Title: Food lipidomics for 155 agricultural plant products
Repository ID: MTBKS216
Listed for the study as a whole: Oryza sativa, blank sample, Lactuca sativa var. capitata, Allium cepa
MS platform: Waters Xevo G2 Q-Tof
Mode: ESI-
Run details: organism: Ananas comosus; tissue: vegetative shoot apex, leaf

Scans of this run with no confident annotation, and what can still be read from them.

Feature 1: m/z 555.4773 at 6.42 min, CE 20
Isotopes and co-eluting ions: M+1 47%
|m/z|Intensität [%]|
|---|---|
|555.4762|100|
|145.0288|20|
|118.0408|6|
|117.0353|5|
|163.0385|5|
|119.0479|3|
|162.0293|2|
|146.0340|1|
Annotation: Tentatively octacosyl 3-(4-hydroxyphenyl)prop-2-enoate, CCCCCCCCCCCCCCCCCCCCCCCCCCCCOC(=O)C=Cc1ccc(O)cc1 or a related isomer (C37H64O3, [M-H]-). Class: Cinnamic acids and derivatives. A better scan would help confirm this.
Peak assignments: 555.4762: precursor; 145.0288: C9H5O2-; 117.0353: C8H5O-
Chance of each structure for C37H64O3 [M-H]-: octacosyl 3-(4-hydroxyphenyl)prop-2-enoate, CCCCCCCCCCCCCCCCCCCCCCCCCCCCOC(=O)C=Cc1ccc(O)cc1, p=64%; none of these, p=36%

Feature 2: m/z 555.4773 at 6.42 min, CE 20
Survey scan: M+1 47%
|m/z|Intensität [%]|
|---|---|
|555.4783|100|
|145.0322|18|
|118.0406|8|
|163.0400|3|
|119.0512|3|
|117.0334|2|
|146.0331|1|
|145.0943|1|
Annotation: The ion is C37H63O3-. A better scan would help confirm this.

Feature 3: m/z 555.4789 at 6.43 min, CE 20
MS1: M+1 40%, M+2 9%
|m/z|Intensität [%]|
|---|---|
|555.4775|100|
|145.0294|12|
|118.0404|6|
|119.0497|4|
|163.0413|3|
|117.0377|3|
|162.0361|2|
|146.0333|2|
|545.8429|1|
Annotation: Tentatively octacosyl 3-(4-hydroxyphenyl)prop-2-enoate, CCCCCCCCCCCCCCCCCCCCCCCCCCCCOC(=O)C=Cc1ccc(O)cc1 or a related isomer (C37H64O3, [M-H]-). Class: Cinnamic acids and derivatives. A better scan would help confirm this.
Peak assignments: 555.4775: precursor; 163.0413: C9H7O3-; 145.0294: C9H5O2-; 119.0497: C8H7O-
Chance of each structure for C37H64O3 [M-H]-: octacosyl 3-(4-hydroxyphenyl)prop-2-enoate, CCCCCCCCCCCCCCCCCCCCCCCCCCCCOC(=O)C=Cc1ccc(O)cc1, p=64%; none of these, p=36%

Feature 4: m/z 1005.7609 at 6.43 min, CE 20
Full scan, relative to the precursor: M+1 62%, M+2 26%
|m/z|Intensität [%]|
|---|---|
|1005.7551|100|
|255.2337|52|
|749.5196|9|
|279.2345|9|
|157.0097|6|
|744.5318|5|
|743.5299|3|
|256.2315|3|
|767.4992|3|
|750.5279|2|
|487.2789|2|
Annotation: Tentative composition C59H105O12-.
Peak assignments: 1005.7551: precursor; 767.4992: C42H71O12-; 749.5196: C43H73O10-; 743.5299: C41H75O11-; 487.2789: C21H43O12-; 279.2345: C18H31O2-; 255.2337: C16H31O2-
Chance of each structure for C59H106O12 [M-H]-: CCCCCC=CCC=CCCCCCCCC(=O)OCC(COC1OC(C(=O)O)C(O)C(O)C1OC(=O)CCCCCCCCCCCCCCC)OC(=O)CCCCCCCCCCCCCCC, p=30%; CCCCCC=CCC=CCCCCCCCC(=O)OC1C(OCC(COC(=O)CCCCCCCCCCCCCCC)OC(=O)CCCCCCCCCCCCCCC)OC(C(=O)O)C(O)C1O, p=14%; none of these, p=56%

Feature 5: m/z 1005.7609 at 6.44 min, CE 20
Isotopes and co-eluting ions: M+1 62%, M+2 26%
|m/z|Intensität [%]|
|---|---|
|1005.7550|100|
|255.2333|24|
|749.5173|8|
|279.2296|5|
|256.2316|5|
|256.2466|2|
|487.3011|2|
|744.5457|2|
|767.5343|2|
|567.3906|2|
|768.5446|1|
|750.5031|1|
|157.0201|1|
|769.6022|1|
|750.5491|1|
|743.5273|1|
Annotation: Tentative composition C59H105O12-.
Peak assignments: 1005.7550: precursor; 767.5343: C43H75O11-; 749.5173: C43H73O10-; 743.5273: C41H75O11-; 567.3906: C32H55O8-; 487.3011: C36H39O-; 255.2333: C16H31O2-

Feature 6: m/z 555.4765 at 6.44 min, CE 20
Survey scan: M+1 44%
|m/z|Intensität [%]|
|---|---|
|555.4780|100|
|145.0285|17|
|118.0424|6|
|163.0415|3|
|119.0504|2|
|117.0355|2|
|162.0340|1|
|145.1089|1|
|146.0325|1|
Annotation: Likely octacosyl 3-(4-hydroxyphenyl)prop-2-enoate, CCCCCCCCCCCCCCCCCCCCCCCCCCCCOC(=O)C=Cc1ccc(O)cc1 or a close isomer (C37H64O3, [M-H]-). Class: Cinnamic acids and derivatives.
Peak assignments: 555.4780: precursor; 163.0415: C9H7O3-; 145.0285: C9H5O2-; 119.0504: C8H7O-; 117.0355: C8H5O-
Chance of each structure for C37H64O3 [M-H]-: octacosyl 3-(4-hydroxyphenyl)prop-2-enoate, CCCCCCCCCCCCCCCCCCCCCCCCCCCCOC(=O)C=Cc1ccc(O)cc1, p=72%; none of these, p=28%

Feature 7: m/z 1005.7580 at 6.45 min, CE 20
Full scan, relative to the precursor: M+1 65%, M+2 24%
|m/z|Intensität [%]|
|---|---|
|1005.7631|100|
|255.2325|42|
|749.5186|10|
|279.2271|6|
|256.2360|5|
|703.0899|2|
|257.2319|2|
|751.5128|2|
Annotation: Tentative composition C59H105O12-.
Peak assignments: 1005.7631: precursor; 749.5186: C43H73O10-; 255.2325: C16H31O2-

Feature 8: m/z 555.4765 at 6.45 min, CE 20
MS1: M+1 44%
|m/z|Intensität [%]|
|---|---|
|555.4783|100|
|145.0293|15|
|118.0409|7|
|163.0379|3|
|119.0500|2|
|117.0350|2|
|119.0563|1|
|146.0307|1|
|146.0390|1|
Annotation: Likely octacosyl 3-(4-hydroxyphenyl)prop-2-enoate, CCCCCCCCCCCCCCCCCCCCCCCCCCCCOC(=O)C=Cc1ccc(O)cc1 or a close isomer (C37H64O3, [M-H]-). Class: Cinnamic acids and derivatives.
Peak assignments: 555.4783: precursor; 145.0293: C9H5O2-; 119.0500: C8H7O-; 117.0350: C8H5O-
Chance of each structure for C37H64O3 [M-H]-: octacosyl 3-(4-hydroxyphenyl)prop-2-enoate, CCCCCCCCCCCCCCCCCCCCCCCCCCCCOC(=O)C=Cc1ccc(O)cc1, p=72%; none of these, p=28%

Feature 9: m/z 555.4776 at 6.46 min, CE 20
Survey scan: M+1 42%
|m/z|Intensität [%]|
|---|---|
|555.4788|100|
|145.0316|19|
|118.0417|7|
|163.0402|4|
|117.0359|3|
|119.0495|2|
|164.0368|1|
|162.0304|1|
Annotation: The ion is C37H63O3-. A better scan would help confirm this.

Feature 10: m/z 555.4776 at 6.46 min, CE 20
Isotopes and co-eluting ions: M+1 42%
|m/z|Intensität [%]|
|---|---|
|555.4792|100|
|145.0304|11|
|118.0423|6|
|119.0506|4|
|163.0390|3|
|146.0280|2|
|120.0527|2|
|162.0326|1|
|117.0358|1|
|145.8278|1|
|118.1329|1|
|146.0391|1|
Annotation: Likely octacosyl 3-(4-hydroxyphenyl)prop-2-enoate, CCCCCCCCCCCCCCCCCCCCCCCCCCCCOC(=O)C=Cc1ccc(O)cc1 or a close isomer (C37H64O3, [M-H]-). Class: Cinnamic acids and derivatives.
Peak assignments: 555.4792: precursor; 163.0390: C9H7O3-; 145.0304: C9H5O2-; 119.0506: C8H7O-; 117.0358: C8H5O-
Chance of each structure for C37H64O3 [M-H]-: octacosyl 3-(4-hydroxyphenyl)prop-2-enoate, CCCCCCCCCCCCCCCCCCCCCCCCCCCCOC(=O)C=Cc1ccc(O)cc1, p=72%; none of these, p=28%

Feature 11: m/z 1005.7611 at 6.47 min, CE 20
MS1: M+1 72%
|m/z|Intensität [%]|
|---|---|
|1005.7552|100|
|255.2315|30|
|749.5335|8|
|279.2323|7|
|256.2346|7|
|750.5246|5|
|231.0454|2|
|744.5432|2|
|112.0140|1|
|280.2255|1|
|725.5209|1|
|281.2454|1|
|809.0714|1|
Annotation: Tentative composition C59H105O12-.
Peak assignments: 1005.7552: precursor; 725.5209: C41H73O10-; 279.2323: C18H31O2-; 255.2315: C16H31O2-
Chance of each structure for C59H106O12 [M-H]-: CCCCCC=CCC=CCCCCCCCC(=O)OCC(COC1OC(C(=O)O)C(O)C(O)C1OC(=O)CCCCCCCCCCCCCCC)OC(=O)CCCCCCCCCCCCCCC, p=30%; CCCCCC=CCC=CCCCCCCCC(=O)OC1C(OCC(COC(=O)CCCCCCCCCCCCCCC)OC(=O)CCCCCCCCCCCCCCC)OC(C(=O)O)C(O)C1O, p=14%; none of these, p=56%

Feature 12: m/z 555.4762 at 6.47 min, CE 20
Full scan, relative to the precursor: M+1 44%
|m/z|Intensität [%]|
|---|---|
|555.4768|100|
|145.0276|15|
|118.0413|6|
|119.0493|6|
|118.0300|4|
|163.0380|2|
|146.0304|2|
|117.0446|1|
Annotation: The ion is C37H63O3-. A better scan would help confirm this.

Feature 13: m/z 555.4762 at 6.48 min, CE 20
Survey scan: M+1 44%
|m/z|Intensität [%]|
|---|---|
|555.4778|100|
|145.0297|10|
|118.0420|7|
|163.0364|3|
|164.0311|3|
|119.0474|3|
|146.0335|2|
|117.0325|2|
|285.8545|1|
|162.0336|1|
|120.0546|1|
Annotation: Tentatively octacosyl 3-(4-hydroxyphenyl)prop-2-enoate, CCCCCCCCCCCCCCCCCCCCCCCCCCCCOC(=O)C=Cc1ccc(O)cc1 or a related isomer (C37H64O3, [M-H]-). Class: Cinnamic acids and derivatives. A better scan would help confirm this.
Peak assignments: 555.4778: precursor; 145.0297: C9H5O2-
Chance of each structure for C37H64O3 [M-H]-: octacosyl 3-(4-hydroxyphenyl)prop-2-enoate, CCCCCCCCCCCCCCCCCCCCCCCCCCCCOC(=O)C=Cc1ccc(O)cc1, p=64%; none of these, p=36%

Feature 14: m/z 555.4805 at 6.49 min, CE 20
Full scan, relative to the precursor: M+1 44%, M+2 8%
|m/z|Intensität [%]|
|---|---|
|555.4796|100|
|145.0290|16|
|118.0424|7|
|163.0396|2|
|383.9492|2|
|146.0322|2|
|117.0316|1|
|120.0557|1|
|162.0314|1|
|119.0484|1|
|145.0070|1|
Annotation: Likely octacosyl 3-(4-hydroxyphenyl)prop-2-enoate, CCCCCCCCCCCCCCCCCCCCCCCCCCCCOC(=O)C=Cc1ccc(O)cc1 or a close isomer (C37H64O3, [M-H]-). Class: Cinnamic acids and derivatives.
Peak assignments: 555.4796: precursor; 163.0396: C9H7O3-; 145.0290: C9H5O2-
Chance of each structure for C37H64O3 [M-H]-: octacosyl 3-(4-hydroxyphenyl)prop-2-enoate, CCCCCCCCCCCCCCCCCCCCCCCCCCCCOC(=O)C=Cc1ccc(O)cc1, p=72%; none of these, p=28%

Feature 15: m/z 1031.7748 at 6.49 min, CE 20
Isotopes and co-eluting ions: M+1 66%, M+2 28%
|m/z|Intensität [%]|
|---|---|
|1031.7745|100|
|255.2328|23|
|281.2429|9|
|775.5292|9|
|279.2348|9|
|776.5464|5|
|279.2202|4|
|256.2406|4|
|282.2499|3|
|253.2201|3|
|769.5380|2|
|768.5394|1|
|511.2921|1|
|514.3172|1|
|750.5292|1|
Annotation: Tentative composition C61H107O12-.
Peak assignments: 1031.7745: precursor; 511.2921: C27H43O9-; 279.2348: C18H31O2-; 279.2202: C14H31O5-; 255.2328: C16H31O2-
Chance of each structure for C61H108O12 [M-H]-: CCCCCC=CCC=CCCCCCCCC(=O)OCC(COC1OC(C(=O)O)C(O)C(O)C1OC(=O)CCCCCCCCCCCCCCC)OC(=O)CCCCCCCC=CCCCCCCCC, p=14%; CCCCCC=CCC=CCCCCCCCC(=O)OCC(COC1OC(C(=O)O)C(O)C(O)C1OC(=O)CCCCCCCC=CCCCCCCCC)OC(=O)CCCCCCCCCCCCCCC, p=9%; CCCCCC=CCC=CCCCCCCCC(=O)OC1C(OCC(COC(=O)CCCCCCCC=CCCCCCCCC)OC(=O)CCCCCCCCCCCCCCC)OC(C(=O)O)C(O)C1O, p=4%; CCCCCC=CCC=CCCCCCCCCCC(=O)OC1C(OCC(COC(=O)CCCCCCCC=CCCCCCC)OC(=O)CCCCCCCCCCCCCCC)OC(C(=O)O)C(O)C1O, p=4%; CCCCCC=CCC=CCC=CCCCCCCCCC(=O)OC1C(OCC(COC(=O)CCCCCCCCCCCCCCC)OC(=O)CCCCCCCCCCCCC)OC(C(=O)O)C(O)C1O, p=3%; none of these, p=66%

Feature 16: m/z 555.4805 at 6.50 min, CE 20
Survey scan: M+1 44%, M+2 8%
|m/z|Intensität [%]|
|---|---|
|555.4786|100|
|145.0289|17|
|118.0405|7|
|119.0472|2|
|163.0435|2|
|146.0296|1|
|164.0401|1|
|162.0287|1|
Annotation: Tentatively octacosyl 3-(4-hydroxyphenyl)prop-2-enoate, CCCCCCCCCCCCCCCCCCCCCCCCCCCCOC(=O)C=Cc1ccc(O)cc1 or a related isomer (C37H64O3, [M-H]-). Class: Cinnamic acids and derivatives. A better scan would help confirm this.
Peak assignments: 555.4786: precursor; 145.0289: C9H5O2-
Chance of each structure for C37H64O3 [M-H]-: octacosyl 3-(4-hydroxyphenyl)prop-2-enoate, CCCCCCCCCCCCCCCCCCCCCCCCCCCCOC(=O)C=Cc1ccc(O)cc1, p=64%; none of these, p=36%

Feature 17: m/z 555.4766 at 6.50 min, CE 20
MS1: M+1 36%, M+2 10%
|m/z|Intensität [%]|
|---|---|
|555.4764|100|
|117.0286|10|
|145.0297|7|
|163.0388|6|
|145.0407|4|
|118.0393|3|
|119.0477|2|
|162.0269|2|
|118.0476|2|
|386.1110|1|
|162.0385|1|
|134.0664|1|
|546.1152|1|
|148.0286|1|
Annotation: The ion is C37H63O3-. A better scan would help confirm this.

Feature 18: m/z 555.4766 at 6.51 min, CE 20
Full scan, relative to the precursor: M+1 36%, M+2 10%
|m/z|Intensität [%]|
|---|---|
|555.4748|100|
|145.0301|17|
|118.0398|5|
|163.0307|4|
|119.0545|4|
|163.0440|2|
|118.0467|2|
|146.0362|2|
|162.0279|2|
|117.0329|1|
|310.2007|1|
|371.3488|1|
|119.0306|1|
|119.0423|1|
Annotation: The ion is C37H63O3-. A better scan would help confirm this.

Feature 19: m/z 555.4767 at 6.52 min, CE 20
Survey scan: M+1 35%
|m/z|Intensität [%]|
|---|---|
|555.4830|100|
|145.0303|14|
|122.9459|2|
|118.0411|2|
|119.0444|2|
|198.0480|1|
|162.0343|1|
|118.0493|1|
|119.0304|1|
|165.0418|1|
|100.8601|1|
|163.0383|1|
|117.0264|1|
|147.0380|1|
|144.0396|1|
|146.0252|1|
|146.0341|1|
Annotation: Tentatively octacosyl 3-(4-hydroxyphenyl)prop-2-enoate, CCCCCCCCCCCCCCCCCCCCCCCCCCCCOC(=O)C=Cc1ccc(O)cc1 or a related isomer (C37H64O3, [M-H]-). Class: Cinnamic acids and derivatives. A better scan would help confirm this.
Peak assignments: 555.4830: precursor; 145.0303: C9H5O2-
Chance of each structure for C37H64O3 [M-H]-: octacosyl 3-(4-hydroxyphenyl)prop-2-enoate, CCCCCCCCCCCCCCCCCCCCCCCCCCCCOC(=O)C=Cc1ccc(O)cc1, p=64%; none of these, p=36%
